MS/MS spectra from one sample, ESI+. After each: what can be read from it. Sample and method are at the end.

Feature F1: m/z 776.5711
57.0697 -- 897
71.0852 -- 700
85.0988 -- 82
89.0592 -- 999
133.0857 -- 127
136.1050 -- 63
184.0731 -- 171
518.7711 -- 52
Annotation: Best ion formula, uncertain: C38H82NO14+. A better scan would help confirm this. It comes off at 10.8 min.
Assigned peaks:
184.0731 = C9H12O4+•
133.0857 = C6H13O3+
89.0592 = C4H9O2+
71.0852 = C5H11+
57.0697 = C4H9+
Possible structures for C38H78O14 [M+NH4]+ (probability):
CCCCCCCCCCCCOCCOCCOCCOCCOCCOCCOCCOCCOCCOCCOCCOCCOCCO 0.24
other 0.76

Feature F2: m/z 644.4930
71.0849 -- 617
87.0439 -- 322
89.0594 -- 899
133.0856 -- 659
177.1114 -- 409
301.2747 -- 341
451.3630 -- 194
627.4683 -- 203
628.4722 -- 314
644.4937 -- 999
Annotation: Tentatively CCCCCCCCCCCCOCCOCCOCCOCCOCCOCCOCCOCCOCCOCCO or a related isomer (C32H66O11, [M+NH4]+). A better scan would help confirm this. It comes off at 10.8 min.
Assigned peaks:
644.4937 = precursor
627.4683 = C32H67O11+ (NH3 lost)
451.3630 = C24H51O7+
301.2747 = C18H37O3+
177.1114 = C8H17O4+
133.0856 = C6H13O3+
89.0594 = C4H9O2+
87.0439 = C4H7O2+
71.0849 = C5H11+
Possible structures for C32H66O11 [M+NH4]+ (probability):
CCCCCCCCCCCCOCCOCCOCCOCCOCCOCCOCCOCCOCCOCCO 0.54
CCCCCCOCCOCCOCCOCCOCCOCCOCCOCCOCCOCCOCCCCCC 0.05
CCCCCCCCOCCOCCOCCOCCOCCOCCOCCOCCOCCOCCOCCCC 0.04
other 0.37

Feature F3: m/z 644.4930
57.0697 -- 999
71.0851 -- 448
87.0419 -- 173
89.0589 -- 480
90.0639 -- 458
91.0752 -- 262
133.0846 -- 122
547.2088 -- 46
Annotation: Tentatively CCCCCCCCCCCCOCCOCCOCCOCCOCCOCCOCCOCCOCCOCCO or a related isomer (C32H66O11, [M+NH4]+). It comes off at 10.8 min.
Assigned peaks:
91.0752 = C4H11O2+
89.0589 = C4H9O2+
71.0851 = C5H11+
57.0697 = C4H9+
Possible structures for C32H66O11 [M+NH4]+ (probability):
CCCCCCCCCCCCOCCOCCOCCOCCOCCOCCOCCOCCOCCOCCO 0.60
CCCCCCOCCOCCOCCOCCOCCOCCOCCOCCOCCOCCOCCCCCC 0.06
CCCCCCCCOCCOCCOCCOCCOCCOCCOCCOCCOCCOCCOCCCC 0.05
other 0.29

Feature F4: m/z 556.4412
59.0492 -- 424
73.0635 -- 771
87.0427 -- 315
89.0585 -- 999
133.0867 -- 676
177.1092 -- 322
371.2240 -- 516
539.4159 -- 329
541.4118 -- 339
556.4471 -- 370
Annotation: Likely formula C28H58O9 ([M+NH4]+, ion C28H62NO9+). It comes off at 10.8 min.

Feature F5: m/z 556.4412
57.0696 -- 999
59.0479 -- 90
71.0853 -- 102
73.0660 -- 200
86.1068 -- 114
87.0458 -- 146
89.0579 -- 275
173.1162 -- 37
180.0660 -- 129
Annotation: Tentatively Octaethylene glycol monododecyl ether, CCCCCCCCCCCCOCCOCCOCCOCCOCCOCCOCCOCCO or a related isomer (C28H58O9, [M+NH4]+). Class: Organooxygen compounds. It comes off at 10.8 min.
Assigned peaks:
180.0660 = C9H10NO3+
71.0853 = C5H11+
57.0696 = C4H9+
Possible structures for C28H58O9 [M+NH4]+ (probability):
Octaethylene glycol monododecyl ether, CCCCCCCCCCCCOCCOCCOCCOCCOCCOCCOCCOCCO 0.70
CCCCCCCCCCOCCOCCOCCOCCOCCOCCOCCOCCOCC 0.03
other 0.27

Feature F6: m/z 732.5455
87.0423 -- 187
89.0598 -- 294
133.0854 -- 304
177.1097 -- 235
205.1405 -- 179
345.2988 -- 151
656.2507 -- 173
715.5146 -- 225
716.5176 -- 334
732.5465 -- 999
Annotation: Ion formula C36H78NO13+; adduct and structure open. It comes off at 10.8 min.

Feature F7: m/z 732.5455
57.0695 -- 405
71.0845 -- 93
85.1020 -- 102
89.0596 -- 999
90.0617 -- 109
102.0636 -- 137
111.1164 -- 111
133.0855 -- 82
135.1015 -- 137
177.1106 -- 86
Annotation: Likely formula C36H74O13 ([M+NH4]+, ion C36H78NO13+). Class: Organooxygen compounds. It comes off at 10.8 min.
Assigned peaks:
135.1015 = C6H15O3+
133.0855 = C6H13O3+
111.1164 = C8H15+
89.0596 = C4H9O2+
85.1020 = C6H13+
71.0845 = C5H11+
57.0695 = C4H9+
Possible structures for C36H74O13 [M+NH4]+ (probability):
CCCCCCCCCCCCOCCOCCOCCOCCOCCOCCOCCOCCOCCOCCOCCOCCO 0.46
other 0.54

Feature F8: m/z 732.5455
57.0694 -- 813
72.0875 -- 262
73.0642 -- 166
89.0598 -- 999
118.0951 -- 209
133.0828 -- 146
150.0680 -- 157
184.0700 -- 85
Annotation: Likely formula C36H74O13 ([M+NH4]+, ion C36H78NO13+). It comes off at 10.8 min.
Assigned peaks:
150.0680 = C9H10O2+•
89.0598 = C4H9O2+
73.0642 = C4H9O+
57.0694 = C4H9+
Possible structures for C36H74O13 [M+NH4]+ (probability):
CCCCCCCCCCCCOCCOCCOCCOCCOCCOCCOCCOCCOCCOCCOCCOCCO 0.43
other 0.57

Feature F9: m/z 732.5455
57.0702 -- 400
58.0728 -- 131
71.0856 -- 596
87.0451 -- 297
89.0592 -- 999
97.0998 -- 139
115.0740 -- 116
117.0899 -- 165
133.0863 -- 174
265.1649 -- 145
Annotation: Likely formula C36H74O13 ([M+NH4]+, ion C36H78NO13+). Class: Organooxygen compounds. It comes off at 10.8 min.
Assigned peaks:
265.1649 = C12H25O6+
133.0863 = C6H13O3+
117.0899 = C6H13O2+
89.0592 = C4H9O2+
71.0856 = C5H11+
57.0702 = C4H9+
Possible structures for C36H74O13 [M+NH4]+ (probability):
CCCCCCCCCCCCOCCOCCOCCOCCOCCOCCOCCOCCOCCOCCOCCOCCO 0.46
other 0.54

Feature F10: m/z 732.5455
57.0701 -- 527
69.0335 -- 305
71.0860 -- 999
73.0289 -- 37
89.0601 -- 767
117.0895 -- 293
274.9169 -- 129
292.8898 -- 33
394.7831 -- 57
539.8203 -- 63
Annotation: Tentatively CCCCCCCCCCCCOCCOCCOCCOCCOCCOCCOCCOCCOCCOCCOCCOCCO or a related isomer (C36H74O13, [M+NH4]+). It comes off at 10.8 min.
Assigned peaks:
89.0601 = C4H9O2+
71.0860 = C5H11+
69.0335 = C4H5O+
57.0701 = C4H9+
Possible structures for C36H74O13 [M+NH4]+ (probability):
CCCCCCCCCCCCOCCOCCOCCOCCOCCOCCOCCOCCOCCOCCOCCOCCO 0.58
other 0.42

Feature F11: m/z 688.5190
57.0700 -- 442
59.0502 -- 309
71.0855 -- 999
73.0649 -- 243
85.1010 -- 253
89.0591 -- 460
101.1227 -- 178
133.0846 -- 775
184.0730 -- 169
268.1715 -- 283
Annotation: Tentatively CCCCCCCCCCCCOCCOCCOCCOCCOCCOCCOCCOCCOCCOCCOCCO or a related isomer (C34H70O12, [M+NH4]+). A better scan would help confirm this. It comes off at 10.8 min.
Assigned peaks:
184.0730 = C9H12O4+•
89.0591 = C4H9O2+
85.1010 = C6H13+
73.0649 = C4H9O+
71.0855 = C5H11+
57.0700 = C4H9+
Possible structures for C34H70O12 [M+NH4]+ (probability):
CCCCCCCCCCCCOCCOCCOCCOCCOCCOCCOCCOCCOCCOCCOCCO 0.52
CCCCCCCCOCCOCCOCCOCCOCCOCCOCCOCCOCCOCCOCCOCCCC 0.05
CCCCCCCOCCOCCOCCOCCOCCOCCOCCOCCOCCOCCOCCOCCCCC 0.04
CCCCCCCOCCOCCOCCOCCOCCOCCOCCOCCOCCOCCOCCOCC(C)CC 0.03
other 0.36

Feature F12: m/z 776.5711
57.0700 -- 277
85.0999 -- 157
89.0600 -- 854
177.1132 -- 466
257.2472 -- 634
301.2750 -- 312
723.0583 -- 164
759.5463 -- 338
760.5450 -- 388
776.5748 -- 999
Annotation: Best ion formula, uncertain: C38H82NO14+. It comes off at 10.8 min.
Assigned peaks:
776.5748 = precursor
760.5450 = C37H78NO14+ (CH4 lost)
759.5463 = C38H79O14+ (NH3 lost)
301.2750 = C18H37O3+
257.2472 = C16H33O2+
89.0600 = C4H9O2+
57.0700 = C4H9+

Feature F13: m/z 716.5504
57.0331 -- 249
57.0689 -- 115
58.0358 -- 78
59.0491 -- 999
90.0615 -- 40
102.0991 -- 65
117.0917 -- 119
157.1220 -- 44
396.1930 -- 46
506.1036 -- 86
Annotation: Low-mass fragments fit 117.0917 C6H13O2+, 59.0491 C3H7O+, 57.0689 C4H9+, 57.0331 C3H5O+. It comes off at 10.8 min.

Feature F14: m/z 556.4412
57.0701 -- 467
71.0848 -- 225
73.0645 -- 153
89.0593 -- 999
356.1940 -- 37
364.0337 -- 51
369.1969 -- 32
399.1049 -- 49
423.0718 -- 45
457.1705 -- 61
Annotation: Likely Octaethylene glycol monododecyl ether, CCCCCCCCCCCCOCCOCCOCCOCCOCCOCCOCCOCCO or a close isomer (C28H58O9, [M+NH4]+). Class: Organooxygen compounds. It comes off at 10.9 min.
Assigned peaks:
89.0593 = C4H9O2+
73.0645 = C4H9O+
71.0848 = C5H11+
57.0701 = C4H9+
Possible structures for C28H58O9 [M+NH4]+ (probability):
Octaethylene glycol monododecyl ether, CCCCCCCCCCCCOCCOCCOCCOCCOCCOCCOCCOCCO 0.72
other 0.28

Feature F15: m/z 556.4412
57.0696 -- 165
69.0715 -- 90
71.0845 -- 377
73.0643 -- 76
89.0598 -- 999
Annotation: Likely Octaethylene glycol monododecyl ether, CCCCCCCCCCCCOCCOCCOCCOCCOCCOCCOCCOCCO or a close isomer (C28H58O9, [M+NH4]+). Class: Organooxygen compounds. It comes off at 10.9 min.
Assigned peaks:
89.0598 = C4H9O2+
73.0643 = C4H9O+
71.0845 = C5H11+
57.0696 = C4H9+
Possible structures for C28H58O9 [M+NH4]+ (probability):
Octaethylene glycol monododecyl ether, CCCCCCCCCCCCOCCOCCOCCOCCOCCOCCOCCOCCO 0.73
other 0.27

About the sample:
Mass spectrometer: 6545 Q-TOF LC/MS
Run type: blank
Study: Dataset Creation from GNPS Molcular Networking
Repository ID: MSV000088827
